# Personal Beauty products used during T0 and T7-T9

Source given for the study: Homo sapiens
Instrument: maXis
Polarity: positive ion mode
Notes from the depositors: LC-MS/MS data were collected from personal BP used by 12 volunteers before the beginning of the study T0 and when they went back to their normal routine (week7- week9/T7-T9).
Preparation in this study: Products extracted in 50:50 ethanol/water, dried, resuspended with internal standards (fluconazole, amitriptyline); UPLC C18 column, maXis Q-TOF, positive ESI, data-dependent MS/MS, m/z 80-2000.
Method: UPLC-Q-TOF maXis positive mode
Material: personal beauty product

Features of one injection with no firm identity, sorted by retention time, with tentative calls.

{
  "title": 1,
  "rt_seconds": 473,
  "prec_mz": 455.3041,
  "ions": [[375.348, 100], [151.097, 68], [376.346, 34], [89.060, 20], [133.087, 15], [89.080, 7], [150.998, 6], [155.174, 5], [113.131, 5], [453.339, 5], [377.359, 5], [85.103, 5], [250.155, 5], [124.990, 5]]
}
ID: Ion formula probably C22H47O7S+. Class: Organic sulfuric acids and derivatives. Another ion of the same compound would help confirm this. (p = 0.73).
Assigned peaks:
  375.348 C22H47O4+ loss of SO3
  151.097 C6H15O4+
  133.087 C6H13O3+
  124.990 C2H5O4S+
  89.060 C4H9O2+

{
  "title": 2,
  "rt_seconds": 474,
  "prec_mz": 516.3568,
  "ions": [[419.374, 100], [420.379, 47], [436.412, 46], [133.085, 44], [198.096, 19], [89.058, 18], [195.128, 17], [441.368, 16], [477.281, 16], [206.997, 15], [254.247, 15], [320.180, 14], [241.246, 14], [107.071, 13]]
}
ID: Ion formula probably C24H54NO8S+. This scan alone may not settle the call.

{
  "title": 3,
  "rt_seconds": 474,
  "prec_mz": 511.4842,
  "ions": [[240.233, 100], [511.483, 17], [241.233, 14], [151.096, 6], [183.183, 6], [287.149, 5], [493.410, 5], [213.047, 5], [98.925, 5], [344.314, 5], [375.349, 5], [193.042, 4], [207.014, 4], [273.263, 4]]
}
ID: Ranked ion formulas (unconfirmed): C31H63N2O3+ (31% of fragment height).

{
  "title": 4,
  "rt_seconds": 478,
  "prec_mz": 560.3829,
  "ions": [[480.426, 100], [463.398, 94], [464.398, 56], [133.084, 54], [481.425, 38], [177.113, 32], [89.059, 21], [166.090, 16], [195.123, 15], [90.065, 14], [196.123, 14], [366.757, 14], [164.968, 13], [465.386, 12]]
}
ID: Ion formula probably C29H54NO9+. The call may need more than this one scan. Some main peaks are unassigned, so the spectrum may be mixed.

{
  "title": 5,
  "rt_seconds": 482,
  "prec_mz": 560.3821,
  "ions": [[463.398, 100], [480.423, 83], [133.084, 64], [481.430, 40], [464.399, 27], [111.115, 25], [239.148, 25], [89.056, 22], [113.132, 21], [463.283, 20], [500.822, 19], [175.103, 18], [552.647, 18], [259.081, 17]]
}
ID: Ion formula probably C29H54NO9+. The call may need more than this one scan. Some main peaks are unassigned, so the spectrum may be mixed.

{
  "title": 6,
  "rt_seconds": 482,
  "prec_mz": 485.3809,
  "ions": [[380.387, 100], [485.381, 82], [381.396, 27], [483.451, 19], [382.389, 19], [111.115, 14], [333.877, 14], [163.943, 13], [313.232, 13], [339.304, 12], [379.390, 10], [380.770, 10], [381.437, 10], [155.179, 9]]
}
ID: Fragments with one fitting formula: 155.179 C11H23+, 111.115 C8H15+.

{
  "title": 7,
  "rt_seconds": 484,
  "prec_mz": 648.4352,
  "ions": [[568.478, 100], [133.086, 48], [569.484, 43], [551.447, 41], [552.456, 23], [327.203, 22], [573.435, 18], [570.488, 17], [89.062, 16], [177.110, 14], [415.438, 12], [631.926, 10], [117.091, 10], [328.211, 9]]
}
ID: Ion formula probably C33H62NO11+. The call may need more than this one scan. Some main peaks are unassigned, so the spectrum may be mixed.

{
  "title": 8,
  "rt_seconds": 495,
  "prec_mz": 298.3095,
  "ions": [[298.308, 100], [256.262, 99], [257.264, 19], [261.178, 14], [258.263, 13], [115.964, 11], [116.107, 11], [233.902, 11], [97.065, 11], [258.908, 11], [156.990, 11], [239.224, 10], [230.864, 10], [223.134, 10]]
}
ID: Ion C19H40NO+, likely [M+H]+ of C19H39NO; structure open. (p = 0.78).
Assigned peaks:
  298.308 C19H40NO+ (precursor)
  256.262 C16H34NO+ loss of C3H6
  116.107 C6H14NO+
  97.065 C6H9O+
Structure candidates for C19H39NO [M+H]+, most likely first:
  0.37 Hexadecanoic acid propylamide, CCCCCCCCCCCCCCCC(=O)NCCC
  0.63 something else
